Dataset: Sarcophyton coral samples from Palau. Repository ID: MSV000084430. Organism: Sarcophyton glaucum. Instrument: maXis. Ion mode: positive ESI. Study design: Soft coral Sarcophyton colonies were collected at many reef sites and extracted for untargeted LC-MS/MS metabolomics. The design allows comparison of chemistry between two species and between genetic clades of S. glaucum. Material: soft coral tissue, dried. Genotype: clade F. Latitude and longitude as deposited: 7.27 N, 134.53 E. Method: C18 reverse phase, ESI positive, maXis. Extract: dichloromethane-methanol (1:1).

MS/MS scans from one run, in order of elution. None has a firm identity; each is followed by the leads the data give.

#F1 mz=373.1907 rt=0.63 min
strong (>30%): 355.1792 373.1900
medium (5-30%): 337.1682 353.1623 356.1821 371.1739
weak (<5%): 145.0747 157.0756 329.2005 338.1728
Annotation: Mass differences fit H2O to 355.1792, 2 H2O to 337.1682. Ranked ion formulas (unconfirmed): C16H29N4O4S+, score 0.13. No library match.

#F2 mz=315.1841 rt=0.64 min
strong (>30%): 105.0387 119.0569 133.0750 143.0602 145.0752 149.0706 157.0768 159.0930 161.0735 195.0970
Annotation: Fragments with one fitting formula: 143.0602 C9H7N2+. No confident formula. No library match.

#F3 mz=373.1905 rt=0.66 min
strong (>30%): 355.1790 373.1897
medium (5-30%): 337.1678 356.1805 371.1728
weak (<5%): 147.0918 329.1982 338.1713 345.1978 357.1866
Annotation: Mass differences fit H2O to 355.1790, 2 H2O to 337.1678. No confident formula. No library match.

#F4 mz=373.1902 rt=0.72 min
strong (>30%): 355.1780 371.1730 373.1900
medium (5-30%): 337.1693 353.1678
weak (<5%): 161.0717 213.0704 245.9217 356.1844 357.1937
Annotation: Mass differences fit H2O to 355.1780, 2 H2O to 337.1693. No confident formula. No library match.

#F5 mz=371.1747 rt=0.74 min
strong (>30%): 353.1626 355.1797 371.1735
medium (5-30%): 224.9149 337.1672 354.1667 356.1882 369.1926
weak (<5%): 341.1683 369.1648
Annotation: Mass differences fit H2O to 353.1626. Ranked ion formulas (unconfirmed): C15H31O8S+, score 0.11. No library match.

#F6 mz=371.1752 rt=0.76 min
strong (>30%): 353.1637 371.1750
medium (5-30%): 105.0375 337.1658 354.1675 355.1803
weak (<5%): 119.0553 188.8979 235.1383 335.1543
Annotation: Mass differences fit H2O to 353.1637, 2 H2O to 335.1543. No confident formula. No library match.

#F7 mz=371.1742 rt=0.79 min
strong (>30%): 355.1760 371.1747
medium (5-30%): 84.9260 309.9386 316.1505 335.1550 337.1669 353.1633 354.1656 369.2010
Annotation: Mass differences fit H2O to 353.1633. No confident formula. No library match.

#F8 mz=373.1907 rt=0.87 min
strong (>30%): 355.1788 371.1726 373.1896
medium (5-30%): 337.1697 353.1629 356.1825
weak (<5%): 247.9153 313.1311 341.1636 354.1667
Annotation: Mass differences fit H2O to 355.1788, CH4O to 341.1636, 2 H2O to 337.1697. No confident formula. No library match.

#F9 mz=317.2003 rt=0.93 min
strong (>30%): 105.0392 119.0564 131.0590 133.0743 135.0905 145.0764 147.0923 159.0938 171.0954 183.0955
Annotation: Fragments with one fitting formula: 145.0764 C9H9N2+. No confident formula. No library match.

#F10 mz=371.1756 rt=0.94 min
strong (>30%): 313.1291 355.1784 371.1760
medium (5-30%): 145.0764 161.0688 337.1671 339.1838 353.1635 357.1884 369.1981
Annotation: Best ion formula, uncertain: C24H23N2O2+. This ion alone may not settle the call.

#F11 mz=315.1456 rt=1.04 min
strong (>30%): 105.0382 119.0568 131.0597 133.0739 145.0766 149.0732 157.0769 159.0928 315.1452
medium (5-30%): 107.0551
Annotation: Fragments with one fitting formula: 145.0766 C9H9N2+. No confident formula. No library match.

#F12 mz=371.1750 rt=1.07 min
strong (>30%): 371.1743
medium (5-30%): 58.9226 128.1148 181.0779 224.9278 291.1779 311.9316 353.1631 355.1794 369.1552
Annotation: Mass differences fit H2O to 353.1631. No confident formula. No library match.

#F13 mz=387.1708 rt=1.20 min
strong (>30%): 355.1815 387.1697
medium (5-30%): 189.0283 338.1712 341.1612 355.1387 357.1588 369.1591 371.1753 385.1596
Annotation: Best ion formula, uncertain: C24H23N2O3+. This ion alone may not settle the call.

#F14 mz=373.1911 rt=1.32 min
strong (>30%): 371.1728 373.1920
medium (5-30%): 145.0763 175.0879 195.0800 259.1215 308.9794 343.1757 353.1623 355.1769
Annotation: Fragments with one fitting formula: 145.0763 C9H9N2+. No confident formula. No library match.

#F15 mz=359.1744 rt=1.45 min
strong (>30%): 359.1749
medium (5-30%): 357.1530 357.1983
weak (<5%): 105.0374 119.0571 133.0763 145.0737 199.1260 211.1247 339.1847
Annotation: Fragments with one fitting formula: 133.0763 C8H9N2+. No confident formula. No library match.

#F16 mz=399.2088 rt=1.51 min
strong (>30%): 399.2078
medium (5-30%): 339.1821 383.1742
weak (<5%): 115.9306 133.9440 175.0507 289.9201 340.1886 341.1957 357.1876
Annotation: Best ion formula, uncertain: C26H27N2O2+. A better scan would help confirm this.

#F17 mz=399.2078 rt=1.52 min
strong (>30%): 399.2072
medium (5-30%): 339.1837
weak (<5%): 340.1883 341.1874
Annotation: Best ion formula, uncertain: C26H27N2O2+. A better scan would help confirm this.

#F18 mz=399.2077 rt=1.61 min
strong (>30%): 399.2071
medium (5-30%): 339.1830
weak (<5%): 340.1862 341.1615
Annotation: Best ion formula, uncertain: C26H27N2O2+. A better scan would help confirm this.

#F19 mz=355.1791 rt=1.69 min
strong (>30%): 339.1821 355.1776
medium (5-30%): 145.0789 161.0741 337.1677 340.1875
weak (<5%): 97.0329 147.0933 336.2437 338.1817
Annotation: Mass differences fit H2O to 337.1677. Ranked ion formulas (unconfirmed): C17H28N2O4P+, score 0.68. The first would be C17H27N2O4P as [M+H]+. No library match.

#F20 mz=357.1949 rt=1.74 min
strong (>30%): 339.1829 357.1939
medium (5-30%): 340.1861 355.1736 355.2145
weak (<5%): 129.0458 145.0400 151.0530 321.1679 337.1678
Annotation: Mass differences fit H2O to 339.1829. Ranked ion formulas (unconfirmed): C17H30N2O4P+, score 0.33. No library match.

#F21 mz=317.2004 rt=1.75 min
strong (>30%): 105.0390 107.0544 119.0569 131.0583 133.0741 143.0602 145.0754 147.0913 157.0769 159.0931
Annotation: Fragments with one fitting formula: 147.0913 C9H11N2+, 145.0754 C9H9N2+, 143.0602 C9H7N2+. No confident formula. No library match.

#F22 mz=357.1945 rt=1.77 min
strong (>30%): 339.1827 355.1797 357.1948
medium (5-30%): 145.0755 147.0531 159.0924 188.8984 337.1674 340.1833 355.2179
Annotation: Mass differences fit H2O to 339.1827. Fragments with one fitting formula: 145.0755 C9H9N2+. No confident formula. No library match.

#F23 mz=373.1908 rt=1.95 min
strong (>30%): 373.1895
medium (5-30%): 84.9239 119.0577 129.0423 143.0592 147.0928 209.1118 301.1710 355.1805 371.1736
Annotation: Mass differences fit H2O to 355.1805. No confident formula. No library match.

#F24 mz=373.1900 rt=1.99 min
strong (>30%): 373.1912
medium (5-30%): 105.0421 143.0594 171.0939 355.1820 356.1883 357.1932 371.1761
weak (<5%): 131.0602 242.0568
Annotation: Fragments with one fitting formula: 131.0602 C8H7N2+. No confident formula. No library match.

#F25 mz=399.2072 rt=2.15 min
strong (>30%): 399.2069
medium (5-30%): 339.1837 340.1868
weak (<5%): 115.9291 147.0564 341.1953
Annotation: Ranked ion formulas (unconfirmed): C22H33NaO3P+, score 0.08. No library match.

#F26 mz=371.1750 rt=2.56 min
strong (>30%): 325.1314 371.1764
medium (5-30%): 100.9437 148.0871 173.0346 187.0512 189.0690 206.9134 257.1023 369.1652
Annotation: Mass differences fit C2H6O to 325.1314. Fragments with one fitting formula: 148.0871 C8H10N3+. No confident formula. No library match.

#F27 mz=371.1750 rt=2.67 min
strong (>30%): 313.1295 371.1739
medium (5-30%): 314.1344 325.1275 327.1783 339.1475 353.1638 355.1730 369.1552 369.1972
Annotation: Mass differences fit H2O to 353.1638, CH4O to 339.1475. No confident formula. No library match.

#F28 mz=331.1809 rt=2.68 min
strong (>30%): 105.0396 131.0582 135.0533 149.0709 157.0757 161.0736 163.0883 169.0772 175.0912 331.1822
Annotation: Fragments with one fitting formula: 157.0757 C10H9N2+. No confident formula. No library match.

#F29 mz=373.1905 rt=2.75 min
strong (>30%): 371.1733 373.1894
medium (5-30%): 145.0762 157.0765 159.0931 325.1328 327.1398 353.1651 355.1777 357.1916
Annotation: Fragments with one fitting formula: 157.0765 C10H9N2+, 145.0762 C9H9N2+. No confident formula. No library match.

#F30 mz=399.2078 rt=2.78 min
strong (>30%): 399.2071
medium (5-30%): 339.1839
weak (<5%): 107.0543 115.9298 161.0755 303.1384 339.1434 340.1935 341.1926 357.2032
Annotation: No confident formula. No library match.
